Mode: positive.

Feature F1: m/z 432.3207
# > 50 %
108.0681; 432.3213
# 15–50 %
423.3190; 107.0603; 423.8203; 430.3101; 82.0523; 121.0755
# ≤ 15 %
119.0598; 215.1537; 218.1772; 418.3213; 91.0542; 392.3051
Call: Small ions: 119.0598 C7H7N2+, 91.0542 C7H7+. Observed at 547 s.

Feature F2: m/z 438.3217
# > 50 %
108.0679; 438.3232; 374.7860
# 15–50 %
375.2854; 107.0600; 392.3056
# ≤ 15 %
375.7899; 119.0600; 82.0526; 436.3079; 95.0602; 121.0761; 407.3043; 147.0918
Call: Small ions: 119.0600 C7H7N2+, 107.0600 C6H7N2+, 95.0602 C5H7N2+. Observed at 547 s.

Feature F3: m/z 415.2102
# > 50 %
119.0853 [C9H11+]
# 15–50 %
108.0680
# ≤ 15 %
107.0603; 135.0805; 120.0886; 91.0542 [C7H7+]; 95.0604; 82.0523; 107.0855 [C8H11+]; 415.2136 [C24H31O6+ (precursor)]; 119.0604; 121.0756; 413.3059; 412.8033
Call: C24H31O6+; most likely C24H30O6 as [M+H]+. No structure assigned. Estimated probability 0.74. Observed at 549 s.

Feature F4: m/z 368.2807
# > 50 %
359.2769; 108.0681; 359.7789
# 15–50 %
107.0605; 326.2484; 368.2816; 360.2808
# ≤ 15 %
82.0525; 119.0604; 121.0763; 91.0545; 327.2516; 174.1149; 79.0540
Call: Small ions: 91.0545 C7H7+, 79.0540 C6H7+. Observed at 550 s.

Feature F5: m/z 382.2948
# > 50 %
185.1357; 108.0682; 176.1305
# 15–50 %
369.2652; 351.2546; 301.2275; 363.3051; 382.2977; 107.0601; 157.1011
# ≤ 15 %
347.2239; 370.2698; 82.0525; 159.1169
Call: Precursor loses CH5N to 351.2546. Small ions: 159.1169 C12H15+, 157.1011 C12H13+. Observed at 551 s.

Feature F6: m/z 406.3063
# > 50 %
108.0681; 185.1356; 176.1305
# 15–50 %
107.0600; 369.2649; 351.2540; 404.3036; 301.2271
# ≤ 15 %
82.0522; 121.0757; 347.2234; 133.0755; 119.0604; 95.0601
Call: Small ions: 107.0600 C6H7N2+, 95.0601 C5H7N2+. Observed at 554 s.

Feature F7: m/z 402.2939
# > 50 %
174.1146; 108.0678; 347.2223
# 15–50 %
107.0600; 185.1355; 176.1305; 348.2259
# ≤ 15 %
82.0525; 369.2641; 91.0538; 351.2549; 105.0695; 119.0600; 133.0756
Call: Small ions: 119.0600 C7H7N2+, 107.0600 C6H7N2+, 105.0695 C8H9+, 91.0538 C7H7+. Observed at 555 s.

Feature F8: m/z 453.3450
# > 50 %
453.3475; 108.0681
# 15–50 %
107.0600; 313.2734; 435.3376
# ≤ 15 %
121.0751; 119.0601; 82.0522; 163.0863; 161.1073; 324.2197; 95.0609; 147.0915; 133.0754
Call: Ranked ion formulas (unconfirmed): C27H46N2NaO2+ (95% of fragment height). Small ions: 107.0600 C6H7N2+, 95.0609 C5H7N2+. Observed at 556 s.

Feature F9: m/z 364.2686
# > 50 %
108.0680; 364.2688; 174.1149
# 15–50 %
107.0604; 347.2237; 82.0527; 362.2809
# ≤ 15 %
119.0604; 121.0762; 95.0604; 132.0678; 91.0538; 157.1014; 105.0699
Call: Small ions: 157.1014 C12H13+, 105.0699 C8H9+, 95.0604 C5H7N2+, 91.0538 C7H7+. Observed at 558 s.

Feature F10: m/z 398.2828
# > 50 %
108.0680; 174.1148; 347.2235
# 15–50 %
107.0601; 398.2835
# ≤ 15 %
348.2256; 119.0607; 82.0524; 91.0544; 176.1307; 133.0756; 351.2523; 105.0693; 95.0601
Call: Small ions: 95.0601 C5H7N2+, 91.0544 C7H7+. Observed at 559 s.

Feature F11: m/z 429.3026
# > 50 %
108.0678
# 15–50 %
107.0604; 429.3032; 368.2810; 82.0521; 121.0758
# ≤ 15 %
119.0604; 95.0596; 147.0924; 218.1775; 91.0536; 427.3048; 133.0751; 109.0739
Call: No annotation. Observed at 559 s.

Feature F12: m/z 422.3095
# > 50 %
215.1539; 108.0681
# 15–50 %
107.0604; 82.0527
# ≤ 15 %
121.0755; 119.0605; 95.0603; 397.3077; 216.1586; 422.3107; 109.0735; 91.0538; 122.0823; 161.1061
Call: Small ions: 95.0603 C5H7N2+, 91.0538 C7H7+. Observed at 562 s.

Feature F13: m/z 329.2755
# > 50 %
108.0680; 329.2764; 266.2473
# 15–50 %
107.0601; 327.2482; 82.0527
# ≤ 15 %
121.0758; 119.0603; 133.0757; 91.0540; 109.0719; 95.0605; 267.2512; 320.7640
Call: Small ions: 95.0605 C5H7N2+, 91.0540 C7H7+. Observed at 562 s.

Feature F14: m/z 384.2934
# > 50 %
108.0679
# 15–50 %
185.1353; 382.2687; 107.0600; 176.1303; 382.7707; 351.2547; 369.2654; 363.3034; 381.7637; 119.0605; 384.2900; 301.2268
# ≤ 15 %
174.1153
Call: Small ions: 107.0600 C6H7N2+. Observed at 562 s.

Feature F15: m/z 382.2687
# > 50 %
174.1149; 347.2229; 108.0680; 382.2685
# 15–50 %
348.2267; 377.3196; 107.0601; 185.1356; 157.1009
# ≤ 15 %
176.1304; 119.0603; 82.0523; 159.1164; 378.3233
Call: Small ions: 159.1164 C12H15+, 157.1009 C12H13+, 107.0601 C6H7N2+. Observed at 565 s.

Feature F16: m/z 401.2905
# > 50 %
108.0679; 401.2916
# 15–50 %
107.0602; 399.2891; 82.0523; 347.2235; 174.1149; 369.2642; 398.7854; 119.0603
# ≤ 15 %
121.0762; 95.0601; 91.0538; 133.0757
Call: Precursor loses CH4O to 369.2642. Small ions: 95.0601 C5H7N2+, 91.0538 C7H7+. Observed at 566 s.

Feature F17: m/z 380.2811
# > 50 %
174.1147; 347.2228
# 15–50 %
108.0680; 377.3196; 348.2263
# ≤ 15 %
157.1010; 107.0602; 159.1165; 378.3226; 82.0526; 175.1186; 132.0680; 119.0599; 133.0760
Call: Small ions: 159.1165 C12H15+, 157.1010 C12H13+. Observed at 568 s.

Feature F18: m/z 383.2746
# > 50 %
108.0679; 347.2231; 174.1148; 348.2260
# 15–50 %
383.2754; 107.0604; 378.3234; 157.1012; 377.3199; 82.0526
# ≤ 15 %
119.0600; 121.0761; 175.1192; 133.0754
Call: Small ions: 157.1012 C12H13+, 119.0600 C7H7N2+. Observed at 574 s.

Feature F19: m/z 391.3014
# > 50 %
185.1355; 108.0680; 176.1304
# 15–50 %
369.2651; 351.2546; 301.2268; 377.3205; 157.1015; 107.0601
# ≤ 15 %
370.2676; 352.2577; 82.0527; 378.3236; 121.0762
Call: Small ions: 157.1015 C12H13+. Observed at 579 s.

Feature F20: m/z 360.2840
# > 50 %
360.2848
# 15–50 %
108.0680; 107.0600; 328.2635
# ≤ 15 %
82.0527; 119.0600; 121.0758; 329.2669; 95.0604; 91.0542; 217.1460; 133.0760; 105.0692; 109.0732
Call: Small ions: 119.0600 C7H7N2+, 107.0600 C6H7N2+, 95.0604 C5H7N2+, 91.0542 C7H7+. Observed at 581 s.

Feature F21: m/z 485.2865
# > 50 %
313.2738 [C19H37O3+]
# 15–50 %
108.0681; 314.2769
# ≤ 15 %
107.0604; 98.9843 [H4O4P+]; 109.1010 [C8H13+]; 95.0855 [C7H11+]; 81.0700 [C6H9+]; 121.0759; 449.2666 [C22H42O7P+ loss of 2 H2O]; 119.0607; 91.0542 [C7H7+]; 155.0106 [C3H8O5P+]; 83.0857 [C6H11+]
Call: Probably LPG 16:0, C22H45O9P, as [M+H]+. Estimated probability 0.81. Observed at 584 s.

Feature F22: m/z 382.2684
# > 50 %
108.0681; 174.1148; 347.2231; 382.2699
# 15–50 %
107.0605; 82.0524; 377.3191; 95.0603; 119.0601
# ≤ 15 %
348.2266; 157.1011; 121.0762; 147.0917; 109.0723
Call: Small ions: 157.1011 C12H13+, 95.0603 C5H7N2+. Observed at 586 s.

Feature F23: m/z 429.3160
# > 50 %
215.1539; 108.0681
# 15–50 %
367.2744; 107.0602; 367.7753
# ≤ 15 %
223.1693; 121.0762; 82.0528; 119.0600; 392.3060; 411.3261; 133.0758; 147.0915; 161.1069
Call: Small ions: 119.0600 C7H7N2+. Observed at 592 s.

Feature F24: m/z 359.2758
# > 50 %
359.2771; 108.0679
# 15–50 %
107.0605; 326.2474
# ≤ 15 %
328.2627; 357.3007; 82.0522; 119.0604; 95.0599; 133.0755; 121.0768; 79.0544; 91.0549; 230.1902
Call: Small ions: 95.0599 C5H7N2+, 91.0549 C7H7+, 79.0544 C6H7+. Observed at 598 s.

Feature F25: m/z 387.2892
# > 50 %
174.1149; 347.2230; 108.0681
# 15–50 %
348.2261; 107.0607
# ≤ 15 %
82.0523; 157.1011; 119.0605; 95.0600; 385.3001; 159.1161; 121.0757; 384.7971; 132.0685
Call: Tentative composition C25H39O3+. This ion alone may not settle the call. Some main peaks are unassigned, so the spectrum may be mixed. Observed at 611 s.

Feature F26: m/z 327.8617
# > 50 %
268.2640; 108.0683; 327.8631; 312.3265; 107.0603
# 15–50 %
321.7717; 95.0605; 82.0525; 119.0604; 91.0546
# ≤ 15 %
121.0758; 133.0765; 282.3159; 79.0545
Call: Small ions: 95.0605 C5H7N2+, 91.0546 C7H7+, 79.0545 C6H7+. Commonly read as 91.0546 (benzyl or tropylium), though other structures fit. Observed at 630 s.

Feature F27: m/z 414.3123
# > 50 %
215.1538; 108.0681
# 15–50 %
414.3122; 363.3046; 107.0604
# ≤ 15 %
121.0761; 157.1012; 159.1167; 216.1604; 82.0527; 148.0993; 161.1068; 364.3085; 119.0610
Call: Small ions: 159.1167 C12H15+, 157.1012 C12H13+. Observed at 652 s.

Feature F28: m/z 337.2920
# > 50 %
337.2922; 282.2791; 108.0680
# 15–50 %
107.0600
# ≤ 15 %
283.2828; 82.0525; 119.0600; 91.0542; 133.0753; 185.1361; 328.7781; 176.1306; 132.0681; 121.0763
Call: Small ions: 119.0600 C7H7N2+, 107.0600 C6H7N2+, 91.0542 C7H7+. Observed at 678 s.

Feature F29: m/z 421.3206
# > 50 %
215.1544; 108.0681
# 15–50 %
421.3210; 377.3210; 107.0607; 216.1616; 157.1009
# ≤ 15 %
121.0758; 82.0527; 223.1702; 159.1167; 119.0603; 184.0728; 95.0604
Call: Ranked ion formulas (unconfirmed): C28H41N2O+ (89% of fragment height). Small ions: 159.1167 C12H15+, 157.1009 C12H13+, 95.0604 C5H7N2+. Observed at 695 s.

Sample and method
Source: Spongionella (sponge)
Extract: dichloromethane-methanol (1:1)
Material: frozen sponge tissue
Setting: Solomon Islands
Method: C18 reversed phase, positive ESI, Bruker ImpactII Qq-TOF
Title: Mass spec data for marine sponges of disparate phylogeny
